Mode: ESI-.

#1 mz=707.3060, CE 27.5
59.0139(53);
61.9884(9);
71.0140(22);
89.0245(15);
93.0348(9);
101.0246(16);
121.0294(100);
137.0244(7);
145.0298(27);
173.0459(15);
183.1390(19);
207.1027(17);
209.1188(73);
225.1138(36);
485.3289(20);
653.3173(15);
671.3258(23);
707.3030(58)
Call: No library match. Candidate ion formulas, none certain: C39H47O12- (87% of fragment height). The first would be C39H48O12 as [M-H]-. Under C39H47O12-: peaks explained: 225.1138 C12H17O4-, 209.1188 C12H17O3-, 207.1027 C12H15O3-, 183.1390 C11H19O2-, 173.0459 C7H9O5-, 145.0298 C9H5O2-, 137.0244 C7H5O3-, 121.0294 C7H5O2-, 101.0246 C4H5O3-, 93.0348 C6H5O-, 89.0245 C3H5O3-, 71.0140 C3H3O2-, 59.0139 C2H3O2-.

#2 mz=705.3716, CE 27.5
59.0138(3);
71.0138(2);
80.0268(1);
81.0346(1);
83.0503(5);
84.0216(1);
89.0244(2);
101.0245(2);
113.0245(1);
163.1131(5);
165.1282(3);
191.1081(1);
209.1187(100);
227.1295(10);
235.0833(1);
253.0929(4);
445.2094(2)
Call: Ion formula probably C34H57O15-.
Peaks: 83.0503 = C5H7O-; 163.1131 = C11H15O-; 209.1187 = C12H17O3-; 227.1295 = C12H19O4-; 253.0929 = C9H17O8-

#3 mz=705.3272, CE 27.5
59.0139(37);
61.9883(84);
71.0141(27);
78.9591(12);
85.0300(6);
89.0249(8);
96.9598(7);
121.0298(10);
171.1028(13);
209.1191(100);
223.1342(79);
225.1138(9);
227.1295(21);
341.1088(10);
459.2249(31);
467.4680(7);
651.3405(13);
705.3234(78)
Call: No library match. Formula: undetermined. By mass alone: 171.1028 C9H15O3-, 89.0249 C3H5O3-, 85.0300 C4H5O2-, 71.0141 C3H3O2-, 59.0139 C2H3O2-.

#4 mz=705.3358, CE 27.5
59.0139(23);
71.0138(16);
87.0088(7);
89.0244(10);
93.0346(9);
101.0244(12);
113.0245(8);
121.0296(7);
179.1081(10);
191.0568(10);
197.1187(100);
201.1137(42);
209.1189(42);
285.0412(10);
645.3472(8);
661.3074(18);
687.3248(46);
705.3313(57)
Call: Ion formula probably C33H53O16-.
Peaks: 59.0139 = C2H3O2-; 71.0138 = C3H3O2-; 87.0088 = C3H3O3-; 89.0244 = C3H5O3-; 93.0346 = C6H5O-; 101.0244 = C4H5O3-; 113.0245 = C5H5O3-; 121.0296 = C7H5O2-; 179.1081 = C11H15O2-; 191.0568 = C7H11O6-; 197.1187 = C11H17O3-; 201.1137 = C10H17O4-; 209.1189 = C12H17O3-; 285.0412 = C15H9O6-; 661.3074 = C31H49O15- loss of C2H4O; 687.3248 = C33H51O15- loss of H2O; 705.3313 = C33H53O16- (precursor)

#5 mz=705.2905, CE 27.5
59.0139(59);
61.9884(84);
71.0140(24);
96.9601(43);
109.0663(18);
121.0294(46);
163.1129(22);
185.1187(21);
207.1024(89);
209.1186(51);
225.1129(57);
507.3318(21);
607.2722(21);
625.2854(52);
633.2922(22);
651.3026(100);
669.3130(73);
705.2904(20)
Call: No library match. Formula: undetermined. By mass alone: 163.1129 C11H15O-, 109.0663 C7H9O-, 71.0140 C3H3O2-, 59.0139 C2H3O2-.

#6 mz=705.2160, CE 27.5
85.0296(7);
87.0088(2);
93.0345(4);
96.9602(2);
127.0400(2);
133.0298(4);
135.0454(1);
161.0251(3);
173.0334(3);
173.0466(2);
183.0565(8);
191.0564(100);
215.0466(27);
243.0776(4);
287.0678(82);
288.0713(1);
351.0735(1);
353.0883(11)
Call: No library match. Candidate ion formulas, none certain: C33H41N2O11S2- (100% of fragment height). By mass alone: 85.0296 C4H5O2-.

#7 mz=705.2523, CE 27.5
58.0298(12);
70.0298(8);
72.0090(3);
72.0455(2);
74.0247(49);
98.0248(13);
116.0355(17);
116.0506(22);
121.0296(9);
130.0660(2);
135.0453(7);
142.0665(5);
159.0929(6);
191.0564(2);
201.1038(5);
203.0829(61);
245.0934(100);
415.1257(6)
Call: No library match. Candidate ion formulas, none certain: C33H41N2O15- (100% of fragment height). By mass alone: 159.0929 C10H11N2-, 142.0665 C10H8N-, 116.0506 C8H6N-, 116.0355 C4H6NO3-, 98.0248 C4H4NO2-, 74.0247 C2H4NO2-, 70.0298 C3H4NO-, 58.0298 C2H4NO-. Possible markers: 74.0247 (glycinate).

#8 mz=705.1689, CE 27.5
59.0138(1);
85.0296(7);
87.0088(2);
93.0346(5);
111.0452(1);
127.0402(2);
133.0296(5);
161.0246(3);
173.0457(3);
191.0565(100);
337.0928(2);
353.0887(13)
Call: Likely formula C32H34O18 ([M-H]-, ion C32H33O18-).
Peaks: 85.0296 = C4H5O2-; 93.0346 = C6H5O-; 133.0296 = C8H5O2-; 191.0565 = C7H11O6-; 353.0887 = C16H17O9-

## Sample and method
Species named by the depositors: Prunus persica
Acquired on: Q Exactive
Title: Reference metabolome of Prunus persica, several tissues, redundant spectra removed
